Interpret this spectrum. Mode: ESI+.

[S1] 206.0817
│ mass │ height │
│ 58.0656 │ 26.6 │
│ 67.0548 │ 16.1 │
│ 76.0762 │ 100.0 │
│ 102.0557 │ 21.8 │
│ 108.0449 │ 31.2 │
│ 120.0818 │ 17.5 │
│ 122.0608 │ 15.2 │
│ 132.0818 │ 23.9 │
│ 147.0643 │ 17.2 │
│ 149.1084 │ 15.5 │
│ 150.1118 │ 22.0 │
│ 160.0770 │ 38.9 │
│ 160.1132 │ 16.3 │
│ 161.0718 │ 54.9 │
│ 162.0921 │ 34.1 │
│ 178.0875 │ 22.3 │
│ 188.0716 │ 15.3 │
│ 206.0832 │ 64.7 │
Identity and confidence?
Neutral losses: CO to 178.0875, CO2 to 162.0921, CH2O2 to 160.0770, C2H2O3 to 132.0818. Peaks explained: 162.0921 C10H12NO+, 160.0770 C10H10NO+, 108.0449 C6H6NO+, 58.0656 C3H8N+. Ion formula C11H12NO3+; adduct and structure open. Estimated probability 0.99. Collision energy 50.

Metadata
Acquired on: Thermo Orbitrap Exploris 480
Run details: clinical group: ME/CFS patient; extract: 50% methanol, C18 solid phase extraction; material: feces; condition: MECFS; chromatography: Reversed phase; CORTECS UPLC T3 (50 x 2.1mm, 1.6um)
Project: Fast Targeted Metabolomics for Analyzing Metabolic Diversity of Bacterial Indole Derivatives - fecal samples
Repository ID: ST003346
